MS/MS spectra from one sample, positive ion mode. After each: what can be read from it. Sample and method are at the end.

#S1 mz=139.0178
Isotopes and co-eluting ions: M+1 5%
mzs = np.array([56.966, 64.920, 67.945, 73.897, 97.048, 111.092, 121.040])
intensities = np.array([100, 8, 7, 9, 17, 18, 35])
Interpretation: Likely calcium adduct ion: CaC4H7N2O+. A better scan would help confirm this. (p = 0.90). Eluted at 7.9 min. Energy setting: 35.

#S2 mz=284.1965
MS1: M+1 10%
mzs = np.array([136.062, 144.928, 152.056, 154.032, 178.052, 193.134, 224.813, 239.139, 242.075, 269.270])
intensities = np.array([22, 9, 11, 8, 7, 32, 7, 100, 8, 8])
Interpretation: Tentative composition C14H26N3O3+. A better scan would help confirm this. (p = 0.84). Eluted at 7.8 min. Energy setting: 35.
Fragment ions: 193.134 C11H17N2O+; 239.139 C12H19N2O3+

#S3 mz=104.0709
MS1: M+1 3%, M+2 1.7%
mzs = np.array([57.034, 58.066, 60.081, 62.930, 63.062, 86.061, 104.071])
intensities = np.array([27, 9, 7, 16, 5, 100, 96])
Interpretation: Likely 3-aminoisobutanoic acid, CC(CN)C(=O)O (C4H9NO2, [M+H]+). (p = 0.79). Eluted at 8.1 min. Energy setting: 35.
Fragment ions: 57.034 C3H5O+; 58.066 C3H8N+; 60.081 C3H10N+; 86.061 C4H8NO+; 104.071 C4H10NO2+ (precursor)
Chance of each structure for C4H9NO2 [M+H]+: 3-aminoisobutanoic acid, CC(CN)C(=O)O 0.79; other 0.21

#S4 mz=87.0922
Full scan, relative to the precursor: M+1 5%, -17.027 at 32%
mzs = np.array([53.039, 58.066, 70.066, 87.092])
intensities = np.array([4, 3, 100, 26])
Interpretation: C4H11N2+; most likely C4H10N2 as [M+H]+. No structure assigned. (p = 0.87). Eluted at 7.9 min. Energy setting: 35.
Fragment ions: 70.066 C4H8N+; 87.092 C4H11N2+ (precursor)

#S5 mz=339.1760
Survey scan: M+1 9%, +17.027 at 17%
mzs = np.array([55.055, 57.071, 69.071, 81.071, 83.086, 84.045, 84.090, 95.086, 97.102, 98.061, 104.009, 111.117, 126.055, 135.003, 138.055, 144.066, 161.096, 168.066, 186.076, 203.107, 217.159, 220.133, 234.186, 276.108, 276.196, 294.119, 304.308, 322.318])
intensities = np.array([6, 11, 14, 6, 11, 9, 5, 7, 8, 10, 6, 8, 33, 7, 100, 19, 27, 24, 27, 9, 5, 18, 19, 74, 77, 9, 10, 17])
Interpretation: C13H27N2O8+; most likely C13H23NO8 as [M+NH4]+. No structure assigned. (p = 0.89). Eluted at 7.9 min. Energy setting: 35.
Fragment ions: 55.055 C4H7+; 57.071 C4H9+; 69.071 C5H9+; 81.071 C6H9+; 83.086 C6H11+; 84.045 C4H6NO+; 95.086 C7H11+; 97.102 C7H13+; 98.061 C5H8NO+; 111.117 C8H15+; 126.055 C6H8NO2+; 135.003 C2H3N2O5+; 138.055 C7H8NO2+; 144.066 C6H10NO3+; 161.096 C11H13O+; 168.066 C8H10NO3+; 186.076 C8H12NO4+; 276.108 C11H18NO7+; 294.119 C11H20NO8+

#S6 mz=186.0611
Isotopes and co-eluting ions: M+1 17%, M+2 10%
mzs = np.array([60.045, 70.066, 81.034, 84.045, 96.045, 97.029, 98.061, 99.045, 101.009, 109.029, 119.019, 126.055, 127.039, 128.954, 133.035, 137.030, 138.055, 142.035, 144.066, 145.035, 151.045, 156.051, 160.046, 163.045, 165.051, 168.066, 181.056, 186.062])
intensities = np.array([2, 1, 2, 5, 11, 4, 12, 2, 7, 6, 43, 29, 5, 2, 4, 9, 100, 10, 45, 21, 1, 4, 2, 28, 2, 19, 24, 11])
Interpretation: No confident formula. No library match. Eluted at 8.0 min. Energy setting: 35.

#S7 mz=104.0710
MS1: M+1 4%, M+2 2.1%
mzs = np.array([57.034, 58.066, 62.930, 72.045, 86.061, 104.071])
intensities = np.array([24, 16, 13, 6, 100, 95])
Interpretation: Likely 3-aminoisobutanoic acid, CC(CN)C(=O)O (C4H9NO2, [M+H]+). (p = 0.80). Eluted at 7.9 min. Energy setting: 35.
Fragment ions: 57.034 C3H5O+; 58.066 C3H8N+; 72.045 C3H6NO+; 86.061 C4H8NO+; 104.071 C4H10NO2+ (precursor)
Chance of each structure for C4H9NO2 [M+H]+: 3-aminoisobutanoic acid, CC(CN)C(=O)O 0.80; other 0.20

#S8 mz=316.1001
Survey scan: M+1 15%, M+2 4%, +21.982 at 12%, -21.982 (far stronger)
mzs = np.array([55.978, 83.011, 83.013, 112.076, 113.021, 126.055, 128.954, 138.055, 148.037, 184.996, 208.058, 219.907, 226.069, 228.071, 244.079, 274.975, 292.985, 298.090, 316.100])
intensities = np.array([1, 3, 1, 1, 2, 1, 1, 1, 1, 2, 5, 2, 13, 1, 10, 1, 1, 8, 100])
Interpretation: Likely N-Acetylmuramic Acid, CC(=O)NC1C(O)OC(CO)C(O)C1OC(C)C(=O)O or a close isomer (C11H19NO8, [M+Na]+). Likely class: Organooxygen compounds. (p = 0.86). Eluted at 8.1 min. Energy setting: 35.
Fragment ions: 83.011 C2H4NaO2+; 83.013 C4H3O2+; 112.076 C6H10NO+; 113.021 C3H6NaO3+; 126.055 C6H8NO2+; 138.055 C7H8NO2+; 148.037 C6H7NNaO2+; 208.058 C8H11NNaO4+; 226.069 C8H13NNaO5+; 244.079 C8H15NNaO6+; 298.090 C11H17NNaO7+; 316.100 C11H19NNaO8+ (precursor)
Chance of each structure for C11H19NO8 [M+Na]+: N-Acetylmuramic Acid, CC(=O)NC1C(O)OC(CO)C(O)C1OC(C)C(=O)O 0.44; 2-Acetamido-4-O-(1-carboxyethyl)-2-deoxyglucose, CC(=O)NC1C(O)OC(CO)C(OC(C)C(=O)O)C1O 0.05; CC(=O)NC(C=O)C(OCCC(=O)O)C(O)C(O)CO 0.03; other 0.48

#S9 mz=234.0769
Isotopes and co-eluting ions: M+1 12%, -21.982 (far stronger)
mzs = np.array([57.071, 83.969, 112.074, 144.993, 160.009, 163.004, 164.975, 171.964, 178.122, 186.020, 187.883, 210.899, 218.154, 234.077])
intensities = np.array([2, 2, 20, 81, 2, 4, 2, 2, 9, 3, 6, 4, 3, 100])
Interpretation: Tentatively C[N+](C)(CCO)CCCS(=O)(=O)[O-] (C7H17NO4S, [M+Na]+). Likely class: Organic sulfonic acids and derivatives. (p = 0.54). Eluted at 8.0 min. Energy setting: 35.
Fragment ions: 112.074 C4H11NNaO+; 144.993 C3H6NaO3S+; 163.004 C3H8NaO4S+; 234.077 C7H17NNaO4S+ (precursor)
Chance of each structure for C7H17NO4S [M+Na]+: C[N+](C)(CCO)CCCS(=O)(=O)[O-] 0.54; other 0.46

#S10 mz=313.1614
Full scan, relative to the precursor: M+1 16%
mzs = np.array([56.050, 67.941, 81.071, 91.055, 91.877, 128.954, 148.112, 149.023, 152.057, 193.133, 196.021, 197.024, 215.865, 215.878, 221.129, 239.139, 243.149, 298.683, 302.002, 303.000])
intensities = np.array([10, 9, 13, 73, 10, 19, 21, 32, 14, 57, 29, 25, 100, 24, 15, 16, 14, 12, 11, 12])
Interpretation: Fragments with one fitting formula: 91.055 C7H7+. No confident formula. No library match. Eluted at 7.9 min. Energy setting: 35.

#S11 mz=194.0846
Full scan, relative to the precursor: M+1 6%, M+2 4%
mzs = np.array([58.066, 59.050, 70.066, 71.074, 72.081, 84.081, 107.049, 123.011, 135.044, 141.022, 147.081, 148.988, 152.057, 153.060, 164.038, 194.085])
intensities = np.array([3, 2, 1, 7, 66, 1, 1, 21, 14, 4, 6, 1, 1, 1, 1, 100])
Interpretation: Tentative composition C7H16NO3S+. (p = 0.77). Eluted at 8.0 min. Energy setting: 35.
Fragment ions: 58.066 C3H8N+; 72.081 C4H10N+; 123.011 C3H7O3S+; 194.085 C7H16NO3S+ (precursor)

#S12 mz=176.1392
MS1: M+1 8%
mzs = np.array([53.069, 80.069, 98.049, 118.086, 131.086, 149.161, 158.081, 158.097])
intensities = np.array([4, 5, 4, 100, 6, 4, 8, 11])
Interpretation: Fragments with one fitting formula: 118.086 C5H12NO2+. Formula candidates: C7H18N3O2+ (38% of fragment height). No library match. Eluted at 7.8 min. Energy setting: 35.

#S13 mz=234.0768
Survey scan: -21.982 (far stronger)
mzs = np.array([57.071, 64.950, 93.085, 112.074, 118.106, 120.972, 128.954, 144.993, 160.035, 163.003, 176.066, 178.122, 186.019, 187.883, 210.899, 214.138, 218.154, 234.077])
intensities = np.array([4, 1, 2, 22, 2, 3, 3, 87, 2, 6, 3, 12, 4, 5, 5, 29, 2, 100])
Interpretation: Tentatively C[N+](C)(CCO)CCCS(=O)(=O)[O-] (C7H17NO4S, [M+Na]+). Likely class: Organic sulfonic acids and derivatives. (p = 0.53). Eluted at 7.8 min. Energy setting: 35.
Fragment ions: 57.071 C4H9+; 112.074 C4H11NNaO+; 144.993 C3H6NaO3S+; 163.003 C3H8NaO4S+; 234.077 C7H17NNaO4S+ (precursor)
Chance of each structure for C7H17NO4S [M+Na]+: C[N+](C)(CCO)CCCS(=O)(=O)[O-] 0.53; other 0.47

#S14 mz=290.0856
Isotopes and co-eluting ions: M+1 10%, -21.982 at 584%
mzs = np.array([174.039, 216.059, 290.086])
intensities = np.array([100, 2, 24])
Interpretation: Likely 2'-Deoxyguanosine, N=c1nc(O)c2ncn(C3CC(O)C(CO)O3)c2[nH]1 (C10H13N5O4, [M+Na]+). Another ion of the same compound would help confirm this. (p = 0.76). Eluted at 7.9 min. Energy setting: 35.
Fragment ions: 174.039 C5H5N5NaO+; 290.086 C10H13N5NaO4+ (precursor)

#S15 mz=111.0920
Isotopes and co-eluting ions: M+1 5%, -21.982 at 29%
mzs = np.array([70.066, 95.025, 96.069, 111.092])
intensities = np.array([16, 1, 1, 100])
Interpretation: Tentative composition C6H11N2+. (p = 0.80). Eluted at 7.9 min. Energy setting: 35.
Fragment ions: 70.066 C4H8N+; 111.092 C6H11N2+ (precursor)

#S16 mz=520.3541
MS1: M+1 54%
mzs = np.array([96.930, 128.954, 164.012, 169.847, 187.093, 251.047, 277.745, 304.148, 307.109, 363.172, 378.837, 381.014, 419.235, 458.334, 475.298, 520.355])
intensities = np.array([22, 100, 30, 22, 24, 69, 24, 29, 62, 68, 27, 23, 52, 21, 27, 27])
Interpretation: Tentative composition C30H51NO4P+. A better scan would help confirm this. Eluted at 7.8 min. Energy setting: 35.

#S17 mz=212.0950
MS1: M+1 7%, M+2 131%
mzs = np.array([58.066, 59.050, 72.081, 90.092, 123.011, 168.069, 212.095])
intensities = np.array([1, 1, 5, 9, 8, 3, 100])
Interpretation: Ion formula C7H18NO4S+; adduct and structure open. Likely class: Organic sulfonic acids and derivatives. (p = 1.00). Eluted at 8.0 min. Energy setting: 35.
Fragment ions: 58.066 C3H8N+; 59.050 C3H7O+; 72.081 C4H10N+; 90.092 C4H12NO+; 123.011 C3H7O3S+; 168.069 C5H14NO3S+; 212.095 C7H18NO4S+ (precursor)
Chance of each structure for C7H17NO4S [M+H]+: C[N+](C)(CCO)CCCS(=O)(=O)[O-] 0.30; other 0.70

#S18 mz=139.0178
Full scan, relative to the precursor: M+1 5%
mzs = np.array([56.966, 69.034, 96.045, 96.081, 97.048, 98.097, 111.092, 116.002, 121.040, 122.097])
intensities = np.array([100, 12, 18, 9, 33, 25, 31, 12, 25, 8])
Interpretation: Likely calcium adduct ion: CaC4H7N2O+. A better scan would help confirm this. (p = 0.90). Eluted at 8.1 min. Energy setting: 35.

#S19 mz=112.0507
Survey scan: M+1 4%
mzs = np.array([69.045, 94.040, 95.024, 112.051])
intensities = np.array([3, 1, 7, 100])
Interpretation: Likely Cytosine, N=c1ccnc(O)[nH]1 (C4H5N3O, [M+H]+). Likely class: Diazines. (p = 0.71). Eluted at 7.8 min. Energy setting: 35.
Fragment ions: 69.045 C3H5N2+; 94.040 C4H4N3+; 95.024 C4H3N2O+; 112.051 C4H6N3O+ (precursor)
Chance of each structure for C4H5N3O [M+H]+: Cytosine, N=c1ccnc(O)[nH]1 0.71; other 0.29

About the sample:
Mass spectrometer: Q Exactive
Preparation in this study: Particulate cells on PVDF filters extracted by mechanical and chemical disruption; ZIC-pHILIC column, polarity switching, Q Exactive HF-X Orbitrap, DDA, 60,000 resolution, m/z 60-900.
This injection: run type: standard; method: HILIC positive mode DDA; material: standard mix of compounds in water; sample source: Standards; chromatography: HILIC; SeQuant ZIC- pHILIC (150 x 2.1mm,5um)
Dataset: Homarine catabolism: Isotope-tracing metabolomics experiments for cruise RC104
